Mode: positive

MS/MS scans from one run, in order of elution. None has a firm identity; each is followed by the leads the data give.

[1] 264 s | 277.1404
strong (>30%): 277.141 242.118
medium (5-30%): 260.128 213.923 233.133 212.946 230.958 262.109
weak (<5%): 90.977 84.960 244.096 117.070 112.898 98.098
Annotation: Composition C14H22NaO4+; not identified further. This ion alone may not settle the call.

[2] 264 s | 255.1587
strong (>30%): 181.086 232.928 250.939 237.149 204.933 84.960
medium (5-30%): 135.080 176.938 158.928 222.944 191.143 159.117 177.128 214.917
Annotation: Likely formula C14H22O4 ([M+H]+, ion C14H23O4+). Some main peaks are unassigned, so the spectrum may be mixed.

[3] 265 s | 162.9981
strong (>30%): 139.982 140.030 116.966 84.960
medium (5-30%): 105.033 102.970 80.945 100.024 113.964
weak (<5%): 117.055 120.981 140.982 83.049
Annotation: Likely inorganic or metal-containing ion. This scan alone may not settle the call.

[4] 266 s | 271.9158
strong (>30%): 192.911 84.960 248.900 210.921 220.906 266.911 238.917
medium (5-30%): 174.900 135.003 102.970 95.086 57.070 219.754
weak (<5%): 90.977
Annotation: Likely inorganic or metal-containing ion.

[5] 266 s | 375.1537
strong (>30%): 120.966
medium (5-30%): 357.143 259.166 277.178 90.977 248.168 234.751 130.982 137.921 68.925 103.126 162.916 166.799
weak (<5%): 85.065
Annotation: Neutral losses: H2O to 357.143, H3PO4 to 277.178.

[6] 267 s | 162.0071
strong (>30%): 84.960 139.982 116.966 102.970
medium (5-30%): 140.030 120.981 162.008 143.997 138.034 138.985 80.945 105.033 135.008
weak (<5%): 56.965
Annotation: Likely inorganic or metal-containing ion.

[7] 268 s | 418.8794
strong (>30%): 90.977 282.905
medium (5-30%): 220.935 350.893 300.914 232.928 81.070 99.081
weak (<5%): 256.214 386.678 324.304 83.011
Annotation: Likely inorganic or metal-containing ion.

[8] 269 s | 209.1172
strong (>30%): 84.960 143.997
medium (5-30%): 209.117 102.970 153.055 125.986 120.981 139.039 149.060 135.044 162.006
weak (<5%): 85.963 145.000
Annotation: Best ion formula, uncertain: C12H17O3+. This ion alone may not settle the call. Some main peaks are unassigned, so the spectrum may be mixed.

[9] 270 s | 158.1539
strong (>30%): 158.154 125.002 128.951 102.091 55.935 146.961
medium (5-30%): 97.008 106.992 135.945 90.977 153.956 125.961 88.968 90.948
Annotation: Likely formula C9H19NO ([M+H]+, ion C9H20NO+). Some main peaks are unassigned, so the spectrum may be mixed.

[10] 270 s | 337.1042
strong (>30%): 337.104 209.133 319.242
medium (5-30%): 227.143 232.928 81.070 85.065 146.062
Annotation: Best ion formula, uncertain: C18H18NaO5+. This scan alone may not settle the call.

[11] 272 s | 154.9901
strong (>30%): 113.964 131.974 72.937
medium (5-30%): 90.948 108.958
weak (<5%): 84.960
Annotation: Likely inorganic or metal-containing ion.

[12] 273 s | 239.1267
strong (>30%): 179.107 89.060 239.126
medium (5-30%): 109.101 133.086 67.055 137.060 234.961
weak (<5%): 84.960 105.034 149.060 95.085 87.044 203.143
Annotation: Tentative formulas, best first: C13H19O4+ (81% of fragment height). Neutral losses: C2H4O2 to 179.107. Small ions: 137.060 C8H9O2+, 133.086 C6H13O3+, 109.101 C8H13+, 89.060 C4H9O2+, 67.055 C5H7+.

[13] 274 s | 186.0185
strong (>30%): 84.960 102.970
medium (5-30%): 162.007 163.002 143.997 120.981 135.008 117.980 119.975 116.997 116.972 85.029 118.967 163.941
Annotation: Reads as calcium adduct ion (CaC4H8N3O3+).

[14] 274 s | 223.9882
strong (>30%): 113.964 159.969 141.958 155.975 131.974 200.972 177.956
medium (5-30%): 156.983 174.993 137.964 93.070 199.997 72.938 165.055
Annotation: Likely inorganic or metal-containing ion.

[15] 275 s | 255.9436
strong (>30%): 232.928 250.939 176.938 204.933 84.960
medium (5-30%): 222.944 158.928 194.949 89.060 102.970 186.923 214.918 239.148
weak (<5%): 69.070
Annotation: Likely inorganic or metal-containing ion.

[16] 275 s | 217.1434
strong (>30%): 125.096 [C8H13O+ (loss of C3H8O3)] 97.101 [C7H13+] 107.086 [C8H11+] 217.143 [C11H21O4+ (precursor)] 135.080 [C9H11O+ (loss of C2H10O3)] 80.948
medium (5-30%): 153.091 [C9H13O2+ (loss of C2H8O2)] 83.086 [C6H11+] 55.055 [C4H7+] 176.972 90.976 79.054 [C6H7+] 171.101 [C9H15O3+ (loss of C2H6O)] 171.138 [C10H19O2+ (loss of CH2O2)]
Annotation: Tentatively azelaic acid monoethyl ester, CCOC(=O)CCCCCCCC(=O)O (C11H20O4, [M+H]+).
Structure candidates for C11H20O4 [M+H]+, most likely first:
azelaic acid monoethyl ester, CCOC(=O)CCCCCCCC(=O)O (52%)
Undecanedioic acid, O=C(O)CCCCCCCCCC(=O)O (3%)
none of these (45%)

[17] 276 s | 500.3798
strong (>30%): 59.050 [C3H7O+] 117.091 [C6H13O2+]
medium (5-30%): 175.133 [C9H19O3+] 57.034 [C3H5O+]
Annotation: Tentatively PPG (8), CC(O)COC(C)COC(C)COC(C)COC(C)COC(C)COC(C)COC(C)CO (C24H50O9, [M+NH4]+). Class: Organooxygen compounds.
Structure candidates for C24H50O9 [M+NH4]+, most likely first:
PPG (8), CC(O)COC(C)COC(C)COC(C)COC(C)COC(C)COC(C)COC(C)CO (58%)
CC(O)COC(C)COC(C)COC(C)COCC(C)OCC(C)OCC(C)OCC(C)O (6%)
none of these (36%)

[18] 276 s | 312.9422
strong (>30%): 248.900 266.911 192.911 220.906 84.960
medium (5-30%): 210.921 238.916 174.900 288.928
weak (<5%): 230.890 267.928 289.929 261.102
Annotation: Likely inorganic or metal-containing ion.

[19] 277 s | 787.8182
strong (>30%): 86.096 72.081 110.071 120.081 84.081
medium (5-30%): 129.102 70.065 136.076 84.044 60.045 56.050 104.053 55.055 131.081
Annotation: Small ions: 136.076 C8H10NO+, 131.081 C5H11N2O2+, 129.102 C6H13N2O+, 120.081 C8H10N+, 110.071 C5H8N3+, 86.096 C5H12N+, 84.081 C5H10N+, 84.044 C4H6NO+, 72.081 C4H10N+, 70.065 C4H8N+, 60.045 C2H6NO+, 56.050 C3H6N+, 55.055 C4H7+.

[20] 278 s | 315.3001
strong (>30%): 158.154 [C9H20NO+] 149.060
medium (5-30%): 158.118 [C8H16NO2+] 204.122 270.243 [C16H32NO2+ (loss of C2H7N)] 159.157 268.910 144.102 [C7H14NO2+] 232.927 102.091 [C5H12NO+]
weak (<5%): 105.033
Annotation: Best ion formula, uncertain: C18H39N2O2+.

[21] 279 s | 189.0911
strong (>30%): 189.091 [C12H13O2+ (precursor)]
medium (5-30%): 147.081 [C10H11O+ (loss of C2H2O)] 119.086 [C9H11+ (loss of C3H2O2)] 88.953
weak (<5%): 143.085 [C11H11+ (loss of CH2O2)] 133.101 [C10H13+ (loss of C2O2)] 129.070 [C10H9+ (loss of C2H4O2)] 121.973 138.986 118.949 142.994 165.982 143.074 166.000
Annotation: Best ion formula, uncertain: C12H13O2+. The call may need more than this one scan.

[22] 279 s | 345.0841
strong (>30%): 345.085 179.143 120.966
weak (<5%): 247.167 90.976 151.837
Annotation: Composition C18H14N2NaO4+; not identified further. This ion alone may not settle the call.

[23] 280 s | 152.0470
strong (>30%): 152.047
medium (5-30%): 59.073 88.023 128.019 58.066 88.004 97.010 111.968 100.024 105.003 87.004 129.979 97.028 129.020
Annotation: Best ion formula, uncertain: C6H11KNO+. This ion alone may not settle the call.

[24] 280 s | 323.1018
strong (>30%): 263.081 [C16H11N2O2+ (loss of C2H4O2)] 309.087 [C17H13N2O4+ (loss of CH2)] 281.091 [C16H13N2O3+ (loss of C2H2O)] 323.103 [C18H15N2O4+ (precursor)]
medium (5-30%): 232.928 250.939 189.163
weak (<5%): 310.090 170.957 206.084 95.086 208.756 104.002 150.110
Annotation: Tentatively COC(=O)c1cc2c([nH]c3ccccc32)c(-c2ccc(CO)o2)n1 (C18H14N2O4, [M+H]+).
Structure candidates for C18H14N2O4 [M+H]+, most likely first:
COC(=O)c1cc2c([nH]c3ccccc32)c(-c2ccc(CO)o2)n1 (62%)
none of these (38%)

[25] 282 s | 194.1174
strong (>30%): 194.118 [C11H16NO2+ (precursor)] 135.044 [C8H7O2+ (loss of C3H9N)]
medium (5-30%): 58.066 [C3H8N+]
weak (<5%): 107.049 [C7H7O+ (loss of C4H9NO)] 89.060 136.048
Annotation: Tentatively (4-carboxyphenyl)methyl-trimethylazanium, C[N+](C)(C)Cc1ccc(C(=O)O)cc1 (C11H16NO2, [M]+).
Structure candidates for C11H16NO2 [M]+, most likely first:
(4-carboxyphenyl)methyl-trimethylazanium, C[N+](C)(C)Cc1ccc(C(=O)O)cc1 (58%)
(3-carboxyphenyl)methyl-trimethylazanium, C[N+](C)(C)Cc1cccc(C(=O)O)c1 (6%)
none of these (36%)

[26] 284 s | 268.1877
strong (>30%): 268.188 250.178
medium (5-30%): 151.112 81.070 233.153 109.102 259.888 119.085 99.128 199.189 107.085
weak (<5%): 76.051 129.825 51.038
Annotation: Tentative formulas, best first: C13H27NNaO3+ (52% of fragment height). Neutral losses: H2O to 250.178.

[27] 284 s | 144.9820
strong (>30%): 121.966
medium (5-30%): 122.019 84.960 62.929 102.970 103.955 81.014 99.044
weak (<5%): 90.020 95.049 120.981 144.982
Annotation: Likely inorganic or metal-containing ion.

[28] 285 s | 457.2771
strong (>30%): 457.278 [C22H42NaO8+ (precursor)] 365.230 [C19H34NaO5+ (loss of C3H8O3)]
medium (5-30%): 115.037 [C3H8NaO3+] 87.112
Annotation: Best ion formula, uncertain: C22H42NaO8+.
Structure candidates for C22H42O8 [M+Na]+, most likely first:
CCCCCCCCCCCC(=O)OCC(O)C1OCC(OCCO)C1OCCO (30%)
none of these (70%)

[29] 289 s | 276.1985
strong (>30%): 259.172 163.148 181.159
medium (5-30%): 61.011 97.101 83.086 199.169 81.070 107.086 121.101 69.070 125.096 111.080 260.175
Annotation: Tentative formulas, best first: C14H30NO2S+ (97% of fragment height). Top candidate: [M+H]+ of C14H29NO2S. Assuming C14H30NO2S+: peaks explained: 259.172 C14H27O2S+, 199.169 C12H23O2+, 181.159 C12H21O+, 163.148 C12H19+, 125.096 C8H13O+, 121.101 C9H13+, 111.080 C7H11O+, 107.086 C8H11+, 97.101 C7H13+, 83.086 C6H11+, 81.070 C6H9+, 69.070 C5H9+, 61.011 C2H5S+. Neutral losses: NH3 to 259.172.
